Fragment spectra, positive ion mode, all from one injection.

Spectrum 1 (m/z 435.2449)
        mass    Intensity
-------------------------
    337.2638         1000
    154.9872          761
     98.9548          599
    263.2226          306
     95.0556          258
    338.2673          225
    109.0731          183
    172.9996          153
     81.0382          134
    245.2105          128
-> No confident match or formula. tR 5.1 min.

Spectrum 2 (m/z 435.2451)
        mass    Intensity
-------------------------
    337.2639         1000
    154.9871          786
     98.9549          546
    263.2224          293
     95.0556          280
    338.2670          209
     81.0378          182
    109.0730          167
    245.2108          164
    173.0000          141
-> Unassigned. tR 5.1 min.

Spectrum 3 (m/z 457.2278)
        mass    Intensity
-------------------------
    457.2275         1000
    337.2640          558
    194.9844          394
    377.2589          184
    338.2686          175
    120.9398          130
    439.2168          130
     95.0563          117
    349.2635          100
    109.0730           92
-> Losses from the precursor: H2O to 439.2168, HPO3 to 377.2589. tR 5.1 min.

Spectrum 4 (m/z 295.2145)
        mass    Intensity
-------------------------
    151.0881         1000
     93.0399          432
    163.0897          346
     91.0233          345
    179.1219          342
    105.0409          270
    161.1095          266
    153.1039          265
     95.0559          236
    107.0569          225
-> No confident match or formula. tR 5.2 min.

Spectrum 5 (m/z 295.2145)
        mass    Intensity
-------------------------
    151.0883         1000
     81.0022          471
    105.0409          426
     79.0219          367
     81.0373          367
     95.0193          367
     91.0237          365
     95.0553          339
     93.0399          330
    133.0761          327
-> Fragments with one fitting formula: 133.0761 C8H9N2+. tR 5.2 min.

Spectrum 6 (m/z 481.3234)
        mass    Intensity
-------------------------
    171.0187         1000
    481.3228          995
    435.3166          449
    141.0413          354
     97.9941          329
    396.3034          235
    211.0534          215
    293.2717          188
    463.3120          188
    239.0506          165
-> Losses from the precursor: H2O to 463.3120, CH2O2 to 435.3166. tR 5.4 min.

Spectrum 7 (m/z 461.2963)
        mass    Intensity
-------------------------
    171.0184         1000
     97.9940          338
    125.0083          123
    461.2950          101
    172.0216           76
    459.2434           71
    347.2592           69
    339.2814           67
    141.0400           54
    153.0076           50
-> Ranked ion formulas (unconfirmed): C25H41N4O2S+ (score 0.15, explains 72%). tR 5.4 min.

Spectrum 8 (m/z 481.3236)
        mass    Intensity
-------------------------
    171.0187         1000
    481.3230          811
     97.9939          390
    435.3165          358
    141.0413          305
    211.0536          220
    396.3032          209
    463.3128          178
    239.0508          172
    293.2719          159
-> Losses from the precursor: H2O to 463.3128, CH2O2 to 435.3165. tR 5.4 min.

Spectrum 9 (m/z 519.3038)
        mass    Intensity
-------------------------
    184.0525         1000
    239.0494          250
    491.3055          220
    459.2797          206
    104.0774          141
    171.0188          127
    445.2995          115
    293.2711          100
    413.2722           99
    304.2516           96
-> Losses from the precursor: C2H4O2 to 459.2797. tR 5.5 min.

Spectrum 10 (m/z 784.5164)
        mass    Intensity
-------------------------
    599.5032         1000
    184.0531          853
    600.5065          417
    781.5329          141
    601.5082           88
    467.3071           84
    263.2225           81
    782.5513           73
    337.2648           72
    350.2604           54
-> Probably PS 34:1, C40H76NO10P, as [M+Na]+. This ion alone may not settle the call. (p = 0.72). tR 5.5 min.
Peaks: 263.2225 C14H31O4+

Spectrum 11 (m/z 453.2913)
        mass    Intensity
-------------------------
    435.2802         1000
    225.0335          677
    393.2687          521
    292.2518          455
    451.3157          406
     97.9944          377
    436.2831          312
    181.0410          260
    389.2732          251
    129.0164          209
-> Losses from the precursor: H2O to 435.2802, C2H4O2 to 393.2687, CH2O2 + H2O to 389.2732. tR 5.6 min.

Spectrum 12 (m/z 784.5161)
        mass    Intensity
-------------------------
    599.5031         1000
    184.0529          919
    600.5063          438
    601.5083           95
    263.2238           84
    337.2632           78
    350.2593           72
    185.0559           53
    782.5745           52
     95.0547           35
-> Probably PS 34:1, C40H76NO10P, as [M+Na]+. This ion alone may not settle the call. (p = 0.76). tR 5.6 min.

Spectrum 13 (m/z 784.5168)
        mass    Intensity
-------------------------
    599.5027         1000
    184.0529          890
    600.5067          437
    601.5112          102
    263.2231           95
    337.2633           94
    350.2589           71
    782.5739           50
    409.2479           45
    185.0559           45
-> Probably PS 34:1, C40H76NO10P, as [M+Na]+. This ion alone may not settle the call. (p = 0.71). tR 5.6 min.
Peaks: 263.2231 C14H31O4+

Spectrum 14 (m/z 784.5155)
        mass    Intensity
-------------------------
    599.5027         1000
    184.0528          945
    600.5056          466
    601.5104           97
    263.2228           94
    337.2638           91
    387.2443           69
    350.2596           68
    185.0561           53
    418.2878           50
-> Probably PS 34:1, C40H76NO10P, as [M+Na]+. This ion alone may not settle the call. (p = 0.77). tR 5.6 min.
Peaks: 263.2228 C14H31O4+

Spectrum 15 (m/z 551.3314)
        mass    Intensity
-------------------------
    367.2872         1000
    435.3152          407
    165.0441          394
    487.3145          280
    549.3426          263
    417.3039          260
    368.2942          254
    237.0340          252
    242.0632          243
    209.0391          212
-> Losses from the precursor: CH2O2 + H2O to 487.3145. tR 5.6 min.

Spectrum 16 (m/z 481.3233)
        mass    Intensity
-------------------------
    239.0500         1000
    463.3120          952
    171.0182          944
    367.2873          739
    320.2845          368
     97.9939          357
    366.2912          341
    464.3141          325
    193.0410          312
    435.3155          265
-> Losses from the precursor: H2O to 463.3120, CH2O2 to 435.3155. tR 5.7 min.

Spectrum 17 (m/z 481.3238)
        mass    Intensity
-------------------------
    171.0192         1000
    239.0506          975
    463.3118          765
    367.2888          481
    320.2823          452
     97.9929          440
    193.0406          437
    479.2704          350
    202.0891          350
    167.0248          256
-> Losses from the precursor: H2O to 463.3118. tR 5.7 min.

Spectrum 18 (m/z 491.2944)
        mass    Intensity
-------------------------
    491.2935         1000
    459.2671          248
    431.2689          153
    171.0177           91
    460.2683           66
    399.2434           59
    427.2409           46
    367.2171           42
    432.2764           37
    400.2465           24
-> Ion formula probably C29H44ClO4+. (p = 0.51). tR 5.8 min.
Peaks: 399.2434 C26H36ClO+ (loss of C3H8O3) | 427.2409 C27H36ClO2+ (loss of C2H8O2) | 431.2689 C27H40ClO2+ (loss of C2H4O2) | 459.2671 C28H40ClO3+ (loss of CH4O) | 491.2935 precursor

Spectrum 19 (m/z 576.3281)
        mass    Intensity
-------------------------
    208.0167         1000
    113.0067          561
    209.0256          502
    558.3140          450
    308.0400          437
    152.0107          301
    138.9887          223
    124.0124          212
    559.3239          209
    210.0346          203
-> Losses from the precursor: H2O to 558.3140. tR 5.8 min.

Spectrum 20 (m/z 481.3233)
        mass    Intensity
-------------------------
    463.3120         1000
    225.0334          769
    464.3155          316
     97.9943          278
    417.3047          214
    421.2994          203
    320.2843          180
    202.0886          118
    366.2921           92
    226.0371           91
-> Losses from the precursor: H2O to 463.3120, C2H4O2 to 421.2994, CH2O2 + H2O to 417.3047. tR 5.9 min.

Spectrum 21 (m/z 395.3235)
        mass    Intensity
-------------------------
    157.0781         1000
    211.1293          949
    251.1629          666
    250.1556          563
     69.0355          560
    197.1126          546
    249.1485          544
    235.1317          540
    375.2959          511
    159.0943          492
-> No confident match or formula. tR 5.9 min.

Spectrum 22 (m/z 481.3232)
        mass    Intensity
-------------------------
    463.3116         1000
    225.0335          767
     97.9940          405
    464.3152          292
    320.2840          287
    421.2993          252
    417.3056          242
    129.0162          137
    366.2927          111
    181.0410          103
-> Losses from the precursor: H2O to 463.3116, C2H4O2 to 421.2993, CH2O2 + H2O to 417.3056. tR 5.9 min.

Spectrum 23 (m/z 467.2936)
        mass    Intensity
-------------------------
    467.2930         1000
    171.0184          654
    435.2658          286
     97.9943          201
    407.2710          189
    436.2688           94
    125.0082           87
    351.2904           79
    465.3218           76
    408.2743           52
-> Losses from the precursor: CH4O to 435.2658, C2H4O2 to 407.2710. tR 6.0 min.

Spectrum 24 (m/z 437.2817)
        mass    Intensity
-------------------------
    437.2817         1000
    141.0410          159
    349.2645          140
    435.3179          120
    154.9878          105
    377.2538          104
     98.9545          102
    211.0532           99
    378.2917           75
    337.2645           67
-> Unassigned. tR 6.0 min.

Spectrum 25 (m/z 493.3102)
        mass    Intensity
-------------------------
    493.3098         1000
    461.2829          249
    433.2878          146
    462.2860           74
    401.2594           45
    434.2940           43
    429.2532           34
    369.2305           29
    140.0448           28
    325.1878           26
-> Losses from the precursor: CH4O to 461.2829, C2H4O2 to 433.2878. Fragments with one fitting formula: 140.0448 C5H6N3O2+. tR 6.1 min.

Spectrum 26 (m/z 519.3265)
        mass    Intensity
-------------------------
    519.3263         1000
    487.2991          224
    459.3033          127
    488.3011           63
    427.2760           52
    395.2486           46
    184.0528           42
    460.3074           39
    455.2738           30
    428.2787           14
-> Losses from the precursor: CH4O to 487.2991, C2H4O2 to 459.3033. tR 6.1 min.

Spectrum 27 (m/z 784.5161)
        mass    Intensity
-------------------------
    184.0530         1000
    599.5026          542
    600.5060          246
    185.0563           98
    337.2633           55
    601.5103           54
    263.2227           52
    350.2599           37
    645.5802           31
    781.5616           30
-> Probably PS 34:1, C40H76NO10P, as [M+Na]+. This ion alone may not settle the call. (p = 0.80). tR 6.2 min.
Peaks: 263.2227 C14H31O4+

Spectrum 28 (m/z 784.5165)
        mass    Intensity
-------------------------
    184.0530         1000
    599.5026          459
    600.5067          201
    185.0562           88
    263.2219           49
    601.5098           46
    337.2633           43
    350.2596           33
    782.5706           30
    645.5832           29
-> Probably PS 34:1, C40H76NO10P, as [M+Na]+. This ion alone may not settle the call. (p = 0.80). tR 6.2 min.
Peaks: 263.2219 C14H31O4+

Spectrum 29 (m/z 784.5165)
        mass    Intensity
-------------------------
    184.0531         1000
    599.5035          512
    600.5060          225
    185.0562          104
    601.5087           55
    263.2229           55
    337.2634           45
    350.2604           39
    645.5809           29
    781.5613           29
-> A weak lead: PS 34:1, C40H76NO10P, [M+Na]+. This ion alone may not settle the call. (p = 0.70). tR 6.3 min.
Peaks: 263.2229 C14H31O4+

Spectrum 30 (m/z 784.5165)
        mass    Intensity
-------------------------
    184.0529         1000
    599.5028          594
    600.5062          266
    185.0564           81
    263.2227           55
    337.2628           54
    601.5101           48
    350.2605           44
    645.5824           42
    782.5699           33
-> Probably PS 34:1, C40H76NO10P, as [M+Na]+. This ion alone may not settle the call. (p = 0.82). tR 6.3 min.
Peaks: 263.2227 C14H31O4+

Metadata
Species: Amanita muscaria subsp. flavivolvata
MS platform: impact HD
Study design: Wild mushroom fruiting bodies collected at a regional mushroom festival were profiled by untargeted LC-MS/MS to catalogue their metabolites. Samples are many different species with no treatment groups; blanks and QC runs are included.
Extract: methanol
Setting: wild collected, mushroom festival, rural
Material: mushroom fruiting body tissue
Dataset: Mount Pisgah Mushrooms 2019 Samples
